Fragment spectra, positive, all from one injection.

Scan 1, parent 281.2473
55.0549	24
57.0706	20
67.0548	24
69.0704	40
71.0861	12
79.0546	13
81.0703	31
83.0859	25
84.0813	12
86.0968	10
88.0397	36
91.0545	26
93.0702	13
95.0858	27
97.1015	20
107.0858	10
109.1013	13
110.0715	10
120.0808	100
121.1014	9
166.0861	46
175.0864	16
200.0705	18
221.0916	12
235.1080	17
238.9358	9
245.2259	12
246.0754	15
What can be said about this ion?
Precursor loses 2 H2O to 245.2259. Small ions: 121.1014 C9H13+, 109.1013 C8H13+, 107.0858 C8H11+, 97.1015 C7H13+, 95.0858 C7H11+, 93.0702 C7H9+, 83.0859 C6H11+, 81.0703 C6H9+, 79.0546 C6H7+, 71.0861 C5H11+, 69.0704 C5H9+, 67.0548 C5H7+, 57.0706 C4H9+, 55.0549 C4H7+. Retention time: 1.1 min.

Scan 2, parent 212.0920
55.0549	40	C4H7+
56.9655	44
57.0705	23	C4H9+
67.0548	46	C5H7+
69.0704	42	C5H9+
70.0657	54	C4H8N+
79.0546	35	C6H7+
81.0340	33	C5H5O+
81.0703	53	C6H9+
83.0496	29	C5H7O+
83.0860	28	C6H11+
84.0811	30	C5H10N+
86.0968	41
88.0761	28	C4H10NO+
91.0545	30	C7H7+
93.0702	39	C7H9+
95.0495	22	C6H7O+
95.0858	44	C7H11+
98.0604	32	C5H8NO+
107.0858	22	C8H11+
110.0602	22	C6H8NO+
114.0663	27
154.9417	25
170.9136	50
172.9524	52
174.9850	22
188.9244	83
193.9299	100
Identity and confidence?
Best ion formula, uncertain: C10H14NO4+. This scan alone may not settle the call. (p = 0.86). Retention time: 1.1 min.

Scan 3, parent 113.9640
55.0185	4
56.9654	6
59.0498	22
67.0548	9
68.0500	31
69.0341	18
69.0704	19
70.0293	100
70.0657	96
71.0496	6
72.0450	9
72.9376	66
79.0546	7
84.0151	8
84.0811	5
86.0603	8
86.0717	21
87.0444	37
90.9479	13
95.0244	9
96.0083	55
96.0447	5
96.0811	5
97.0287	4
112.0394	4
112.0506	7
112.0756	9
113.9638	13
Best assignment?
Probably not a sample metabolite as such: iron adduct ion, FeC2H4NO+. This scan alone may not settle the call. (p = 0.93). Retention time: 1.1 min.

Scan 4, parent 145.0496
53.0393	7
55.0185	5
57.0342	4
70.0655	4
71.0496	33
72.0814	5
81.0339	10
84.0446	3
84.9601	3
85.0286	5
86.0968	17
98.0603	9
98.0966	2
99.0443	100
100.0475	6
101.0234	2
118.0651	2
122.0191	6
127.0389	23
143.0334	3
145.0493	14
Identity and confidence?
Precursor loses H2O to 127.0389, CH2O2 to 99.0443, CH2O2 + H2O to 81.0339, C2H2O3 to 71.0496. Small ions: 99.0443 C5H7O2+, 85.0286 C4H5O2+, 81.0339 C5H5O+, 71.0496 C4H7O+, 53.0393 C4H5+. Retention time: 1.1 min.

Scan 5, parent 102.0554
55.0185	2
55.0549	7
56.0502	11	C3H6N+
56.9655	45
57.0341	15	C3H5O+
57.0705	3
58.0658	7	C3H8N+
60.0450	15	C2H6NO+
70.0131	7
72.0812	3
74.0241	4
74.0605	4
77.0133	3
79.0183	28
83.0131	3
83.0495	2
84.0448	11	C4H6NO+
84.0814	2
84.9601	4
85.0288	100	C4H5O2+
86.0321	4
86.0604	3
88.0235	13
100.0759	21
102.0552	26	precursor
Identity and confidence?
Likely formula C4H7NO2 ([M+H]+, ion C4H8NO2+). (p = 0.88). Retention time: 1.1 min.
Ranked candidates for C4H7NO2 [M+H]+: Acetoacetamide, CC(=O)CC(N)=O (0.10) | none of these (0.90)

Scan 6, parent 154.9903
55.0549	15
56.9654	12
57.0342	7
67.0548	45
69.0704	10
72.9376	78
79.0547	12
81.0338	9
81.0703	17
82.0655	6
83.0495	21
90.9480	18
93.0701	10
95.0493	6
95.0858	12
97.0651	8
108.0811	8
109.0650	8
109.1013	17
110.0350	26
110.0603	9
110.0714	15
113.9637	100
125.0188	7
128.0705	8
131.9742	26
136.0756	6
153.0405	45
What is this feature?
Probably not a sample metabolite as such: iron adduct ion, FeC4H7N2O+. (p = 0.94). Retention time: 1.1 min.

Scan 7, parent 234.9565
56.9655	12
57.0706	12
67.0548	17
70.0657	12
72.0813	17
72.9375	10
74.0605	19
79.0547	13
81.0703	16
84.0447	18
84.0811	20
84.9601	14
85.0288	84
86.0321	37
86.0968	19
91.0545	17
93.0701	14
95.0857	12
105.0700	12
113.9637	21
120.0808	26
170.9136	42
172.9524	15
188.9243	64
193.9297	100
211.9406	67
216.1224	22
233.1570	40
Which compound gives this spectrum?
Reads as inorganic or metal-containing ion. This scan alone may not settle the call. (p = 0.78). Retention time: 1.1 min.

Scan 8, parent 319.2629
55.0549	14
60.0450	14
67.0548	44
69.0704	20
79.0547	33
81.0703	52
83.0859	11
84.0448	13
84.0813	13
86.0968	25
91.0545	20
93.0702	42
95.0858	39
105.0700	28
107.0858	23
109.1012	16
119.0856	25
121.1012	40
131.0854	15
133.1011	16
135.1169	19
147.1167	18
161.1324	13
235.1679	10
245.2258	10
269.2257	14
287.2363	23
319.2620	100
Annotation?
Small ions: 161.1324 C12H17+, 147.1167 C11H15+, 135.1169 C10H15+, 133.1011 C10H13+, 131.0854 C10H11+, 121.1012 C9H13+, 119.0856 C9H11+, 109.1012 C8H13+, 107.0858 C8H11+, 105.0700 C8H9+, 95.0858 C7H11+, 93.0702 C7H9+, 91.0545 C7H7+, 86.0968 C5H12N+, 84.0813 C5H10N+, 84.0448 C4H6NO+, 83.0859 C6H11+, 81.0703 C6H9+, 79.0547 C6H7+, 69.0704 C5H9+, 67.0548 C5H7+, 60.0450 C2H6NO+, 55.0549 C4H7+. Possible markers: 91.0545 (benzyl or tropylium), 86.0968 (leucine or isoleucine immonium), 84.0813 (lysine or pipecolate immonium). Retention time: 1.1 min.

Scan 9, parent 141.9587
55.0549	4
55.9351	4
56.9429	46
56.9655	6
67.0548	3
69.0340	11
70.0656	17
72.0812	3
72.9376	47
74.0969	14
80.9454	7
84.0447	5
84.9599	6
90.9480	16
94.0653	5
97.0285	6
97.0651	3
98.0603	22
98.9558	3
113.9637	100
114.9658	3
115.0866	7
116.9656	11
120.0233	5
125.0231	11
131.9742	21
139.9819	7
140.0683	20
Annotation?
Probably not a sample metabolite as such: iron adduct ion, FeC3H4NO2+. (p = 0.97). Retention time: 1.1 min.

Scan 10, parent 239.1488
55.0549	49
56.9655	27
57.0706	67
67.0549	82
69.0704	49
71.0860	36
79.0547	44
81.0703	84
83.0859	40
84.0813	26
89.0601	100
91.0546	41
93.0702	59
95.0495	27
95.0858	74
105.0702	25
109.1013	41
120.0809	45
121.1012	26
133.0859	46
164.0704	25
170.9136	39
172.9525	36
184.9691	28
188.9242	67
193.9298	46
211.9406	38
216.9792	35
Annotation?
Small ions: 133.0859 C6H13O3+, 120.0809 C8H10N+, 89.0601 C4H9O2+, 84.0813 C5H10N+, 79.0547 C6H7+, 71.0860 C5H11+, 69.0704 C5H9+, 67.0549 C5H7+, 57.0706 C4H9+, 55.0549 C4H7+. Possible markers: 133.0859 (polyethylene glycol unit), 120.0809 (phenylalanine immonium), 89.0601 (polyethylene glycol unit). Retention time: 1.1 min.

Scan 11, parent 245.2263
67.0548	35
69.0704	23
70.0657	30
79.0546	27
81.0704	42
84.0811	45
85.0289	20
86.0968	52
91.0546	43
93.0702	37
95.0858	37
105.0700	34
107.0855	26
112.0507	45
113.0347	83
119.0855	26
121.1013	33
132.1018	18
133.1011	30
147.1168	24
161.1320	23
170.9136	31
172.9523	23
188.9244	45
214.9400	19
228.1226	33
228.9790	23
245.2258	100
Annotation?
Small ions: 147.1168 C11H15+, 133.1011 C10H13+, 121.1013 C9H13+, 119.0855 C9H11+, 107.0855 C8H11+, 105.0700 C8H9+, 95.0858 C7H11+, 93.0702 C7H9+, 91.0546 C7H7+, 81.0704 C6H9+, 79.0546 C6H7+, 69.0704 C5H9+, 67.0548 C5H7+. Possible markers: 91.0546 (benzyl or tropylium). Retention time: 1.1 min.

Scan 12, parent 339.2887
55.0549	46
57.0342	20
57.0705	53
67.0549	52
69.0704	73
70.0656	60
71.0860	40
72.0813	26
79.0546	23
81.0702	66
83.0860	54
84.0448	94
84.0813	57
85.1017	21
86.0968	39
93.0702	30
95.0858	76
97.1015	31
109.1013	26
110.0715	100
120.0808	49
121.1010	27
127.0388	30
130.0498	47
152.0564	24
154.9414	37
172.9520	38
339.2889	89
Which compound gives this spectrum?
Small ions: 130.0498 C5H8NO3+, 121.1010 C9H13+, 120.0808 C8H10N+, 110.0715 C5H8N3+, 109.1013 C8H13+, 97.1015 C7H13+, 95.0858 C7H11+, 93.0702 C7H9+, 86.0968 C5H12N+, 85.1017 C6H13+, 84.0813 C5H10N+, 84.0448 C4H6NO+, 83.0860 C6H11+, 81.0702 C6H9+, 79.0546 C6H7+, 72.0813 C4H10N+, 71.0860 C5H11+, 70.0656 C4H8N+, 69.0704 C5H9+, 67.0549 C5H7+, 57.0705 C4H9+, 57.0342 C3H5O+, 55.0549 C4H7+. Possible markers: 120.0808 (phenylalanine immonium), 110.0715 (histidine immonium), 86.0968 (leucine or isoleucine immonium). Retention time: 1.1 min.

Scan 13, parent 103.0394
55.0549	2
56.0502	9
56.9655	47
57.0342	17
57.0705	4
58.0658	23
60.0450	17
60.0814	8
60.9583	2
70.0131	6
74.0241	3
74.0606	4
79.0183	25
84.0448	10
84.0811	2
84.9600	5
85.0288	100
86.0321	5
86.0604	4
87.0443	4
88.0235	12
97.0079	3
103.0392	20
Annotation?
Likely formula C4H6O3 ([M+H]+, ion C4H7O3+). Retention time: 1.1 min.

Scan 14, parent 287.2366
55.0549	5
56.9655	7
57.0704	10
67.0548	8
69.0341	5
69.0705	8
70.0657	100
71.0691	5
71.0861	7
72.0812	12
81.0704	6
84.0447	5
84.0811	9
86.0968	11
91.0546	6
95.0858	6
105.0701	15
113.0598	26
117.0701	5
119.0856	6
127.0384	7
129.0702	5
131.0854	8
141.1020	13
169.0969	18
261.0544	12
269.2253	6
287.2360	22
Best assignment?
Small ions: 131.0854 C10H11+, 119.0856 C9H11+, 117.0701 C9H9+, 105.0701 C8H9+, 95.0858 C7H11+, 91.0546 C7H7+, 86.0968 C5H12N+, 84.0811 C5H10N+, 81.0704 C6H9+, 72.0812 C4H10N+, 71.0861 C5H11+, 70.0657 C4H8N+, 69.0705 C5H9+, 67.0548 C5H7+, 57.0704 C4H9+, 55.0549 C4H7+. Possible markers: 70.0657 (proline immonium). Retention time: 1.2 min.

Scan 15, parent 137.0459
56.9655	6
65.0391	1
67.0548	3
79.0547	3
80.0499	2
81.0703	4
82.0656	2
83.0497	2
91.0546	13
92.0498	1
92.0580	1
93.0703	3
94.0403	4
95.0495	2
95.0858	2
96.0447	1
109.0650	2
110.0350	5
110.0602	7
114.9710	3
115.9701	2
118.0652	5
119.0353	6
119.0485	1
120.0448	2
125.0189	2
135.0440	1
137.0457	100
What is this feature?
Likely formula C5H4N4O ([M+H]+, ion C5H5N4O+). Retention time: 1.2 min.

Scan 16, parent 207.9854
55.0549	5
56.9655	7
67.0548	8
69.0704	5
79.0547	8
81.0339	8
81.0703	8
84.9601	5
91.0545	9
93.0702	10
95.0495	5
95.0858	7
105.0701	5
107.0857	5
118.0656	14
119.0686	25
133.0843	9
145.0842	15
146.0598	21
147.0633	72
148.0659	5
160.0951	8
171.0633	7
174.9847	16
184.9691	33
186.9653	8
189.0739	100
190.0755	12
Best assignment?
Unassigned. Retention time: 1.2 min.

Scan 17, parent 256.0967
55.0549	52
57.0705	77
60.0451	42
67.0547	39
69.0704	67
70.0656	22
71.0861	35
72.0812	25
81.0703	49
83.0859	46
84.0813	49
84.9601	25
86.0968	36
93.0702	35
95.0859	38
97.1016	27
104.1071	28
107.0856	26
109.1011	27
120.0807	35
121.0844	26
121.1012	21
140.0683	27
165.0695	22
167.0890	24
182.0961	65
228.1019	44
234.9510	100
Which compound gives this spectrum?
Best ion formula, uncertain: C15H14NO3+. The call may need more than this one scan. Retention time: 1.2 min.

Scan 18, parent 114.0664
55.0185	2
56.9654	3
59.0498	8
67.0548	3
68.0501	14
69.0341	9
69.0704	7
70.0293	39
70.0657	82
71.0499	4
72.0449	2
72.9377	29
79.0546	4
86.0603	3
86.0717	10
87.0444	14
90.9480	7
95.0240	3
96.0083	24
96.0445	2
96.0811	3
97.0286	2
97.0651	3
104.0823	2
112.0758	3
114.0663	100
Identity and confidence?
Best ion formula, uncertain: C4H8N3O+. Retention time: 1.2 min.

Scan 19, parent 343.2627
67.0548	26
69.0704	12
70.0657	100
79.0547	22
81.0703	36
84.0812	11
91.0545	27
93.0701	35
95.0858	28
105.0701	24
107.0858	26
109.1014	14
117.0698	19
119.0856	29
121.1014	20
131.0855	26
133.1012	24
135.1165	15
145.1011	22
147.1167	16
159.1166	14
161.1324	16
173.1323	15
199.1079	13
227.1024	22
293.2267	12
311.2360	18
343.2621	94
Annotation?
Small ions: 173.1323 C13H17+, 161.1324 C12H17+, 159.1166 C12H15+, 147.1167 C11H15+, 145.1011 C11H13+, 135.1165 C10H15+, 133.1012 C10H13+, 131.0855 C10H11+, 121.1014 C9H13+, 119.0856 C9H11+, 117.0698 C9H9+, 109.1014 C8H13+, 107.0858 C8H11+, 105.0701 C8H9+, 95.0858 C7H11+, 93.0701 C7H9+, 91.0545 C7H7+, 84.0812 C5H10N+, 81.0703 C6H9+, 79.0547 C6H7+, 70.0657 C4H8N+, 69.0704 C5H9+, 67.0548 C5H7+. Possible markers: 91.0545 (benzyl or tropylium), 70.0657 (proline immonium). Retention time: 1.2 min.

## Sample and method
Organism or sample type: Mus musculus
Mass spectrometer: Q Exactive Plus
This injection: time: 17 days after infection; health: acute Chagas disease; treatment: infected, benznidazole; strain: C3H/HeJ; material: oesophagus; method: C8 column, positive mode, Q Exactive Plus
Dataset: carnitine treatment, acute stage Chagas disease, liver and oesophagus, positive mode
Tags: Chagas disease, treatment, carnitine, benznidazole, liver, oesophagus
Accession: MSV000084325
